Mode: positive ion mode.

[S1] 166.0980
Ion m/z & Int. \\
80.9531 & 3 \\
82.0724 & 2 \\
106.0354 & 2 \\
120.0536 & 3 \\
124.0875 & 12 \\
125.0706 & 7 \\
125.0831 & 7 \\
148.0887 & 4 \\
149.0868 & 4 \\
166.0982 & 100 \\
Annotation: Best ion formula, uncertain: C8H12N3O+. A better scan would help confirm this. RT 9.9 min.
Peak formulas, by exact mass: 124.0875 = C6H10N3+; 125.0706 = C6H9N2O+; 166.0982 = precursor

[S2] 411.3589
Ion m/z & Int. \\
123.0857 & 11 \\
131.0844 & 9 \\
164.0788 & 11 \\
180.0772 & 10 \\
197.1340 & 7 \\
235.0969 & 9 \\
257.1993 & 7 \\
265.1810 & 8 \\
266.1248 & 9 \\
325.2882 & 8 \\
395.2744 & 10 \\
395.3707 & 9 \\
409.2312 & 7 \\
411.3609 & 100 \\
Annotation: Best ion formula, uncertain: C27H48NaO+. A better scan would help confirm this. RT 8.9 min.

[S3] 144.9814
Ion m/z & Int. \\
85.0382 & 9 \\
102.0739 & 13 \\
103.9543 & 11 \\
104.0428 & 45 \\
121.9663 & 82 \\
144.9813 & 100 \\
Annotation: Best ion formula, uncertain: C2H7ClO3P+. A better scan would help confirm this. Much of the strong signal is not assigned to this ion. RT 9.0 min.

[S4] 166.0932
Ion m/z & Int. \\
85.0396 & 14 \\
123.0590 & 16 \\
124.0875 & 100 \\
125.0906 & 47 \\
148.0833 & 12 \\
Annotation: Mass differences fit H2O to 148.0833. By mass alone: 85.0396 C3H5N2O+. RT 9.7 min.

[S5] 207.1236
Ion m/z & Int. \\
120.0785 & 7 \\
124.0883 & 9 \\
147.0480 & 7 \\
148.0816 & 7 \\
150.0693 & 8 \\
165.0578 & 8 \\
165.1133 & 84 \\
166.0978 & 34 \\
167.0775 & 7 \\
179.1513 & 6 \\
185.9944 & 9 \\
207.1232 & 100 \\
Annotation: Ion formula C10H15N4O+; adduct and structure open. A better scan would help confirm this. RT 9.0 min.
Peak formulas, by exact mass: 165.1133 = C8H13N4+; 166.0978 = C8H12N3O+; 207.1232 = precursor

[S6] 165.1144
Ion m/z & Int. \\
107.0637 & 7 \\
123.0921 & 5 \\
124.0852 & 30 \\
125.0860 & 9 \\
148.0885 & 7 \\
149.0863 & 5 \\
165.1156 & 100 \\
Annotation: Mass differences fit NH3 to 148.0885. By mass alone: 123.0921 C7H11N2+. RT 9.6 min.

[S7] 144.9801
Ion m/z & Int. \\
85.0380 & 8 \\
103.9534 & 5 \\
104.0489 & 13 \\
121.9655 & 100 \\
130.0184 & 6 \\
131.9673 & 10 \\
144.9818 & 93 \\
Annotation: Likely inorganic or metal-containing ion. A better scan would help confirm this. RT 9.6 min.

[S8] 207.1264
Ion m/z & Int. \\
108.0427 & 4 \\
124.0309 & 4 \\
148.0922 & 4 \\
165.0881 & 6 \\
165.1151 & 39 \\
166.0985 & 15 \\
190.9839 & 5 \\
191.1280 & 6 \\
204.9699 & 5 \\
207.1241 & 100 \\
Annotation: Best ion formula, uncertain: C10H15N4O+. RT 9.4 min.

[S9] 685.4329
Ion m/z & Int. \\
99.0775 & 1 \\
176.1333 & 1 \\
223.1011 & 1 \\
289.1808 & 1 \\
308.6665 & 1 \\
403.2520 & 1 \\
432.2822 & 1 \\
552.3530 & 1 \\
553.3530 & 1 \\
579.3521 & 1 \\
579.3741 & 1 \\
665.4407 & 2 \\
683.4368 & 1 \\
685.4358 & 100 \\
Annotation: Best ion formula, uncertain: C42H63NaO4P+. This ion alone may not settle the call. RT 9.8 min.

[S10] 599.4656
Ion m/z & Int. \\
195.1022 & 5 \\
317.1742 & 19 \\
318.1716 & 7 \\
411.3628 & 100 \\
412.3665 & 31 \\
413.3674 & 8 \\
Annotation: Likely formula C38H62O5 ([M+H]+, ion C38H63O5+). RT 9.0 min.
Possible structures for C38H62O5 [M+H]+ (probability): 15% CCC(CCC(C)C1CCC2C3C(=O)C=C4CC(OC(=O)CCCCCCCC(=O)O)CCC4(C)C3CCC12C)C(C)C (in silico); 85% none of these
Peak formulas, by exact mass: 195.1022 = C11H15O3+; 317.1742 = C19H25O4+; 411.3628 = C29H47O+

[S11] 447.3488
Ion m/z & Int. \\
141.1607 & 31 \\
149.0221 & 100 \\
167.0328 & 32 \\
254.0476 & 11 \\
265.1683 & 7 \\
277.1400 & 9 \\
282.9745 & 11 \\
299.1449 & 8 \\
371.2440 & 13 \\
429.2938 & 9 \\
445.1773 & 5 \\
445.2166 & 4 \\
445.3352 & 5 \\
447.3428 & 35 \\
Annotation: Likely formula C28H46O4 ([M+H]+, ion C28H47O4+). A better scan would help confirm this. RT 9.0 min.
Peak formulas, by exact mass: 149.0221 = C8H5O3+; 167.0328 = C8H7O4+; 447.3428 = precursor

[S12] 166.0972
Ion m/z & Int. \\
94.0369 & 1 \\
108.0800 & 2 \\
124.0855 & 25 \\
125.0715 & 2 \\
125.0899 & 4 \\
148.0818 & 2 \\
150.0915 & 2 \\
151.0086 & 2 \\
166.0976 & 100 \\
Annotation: Best ion formula, uncertain: C8H12N3O+. A better scan would help confirm this. RT 9.1 min.

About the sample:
Sample origin: Homo sapiens
Instrument: maXis
Preparation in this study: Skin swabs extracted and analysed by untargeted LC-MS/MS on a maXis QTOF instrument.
Material: skin swab
Clinical group: healthy
Title: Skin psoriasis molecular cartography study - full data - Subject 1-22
Keywords: Skin, Psoriasis
MassIVE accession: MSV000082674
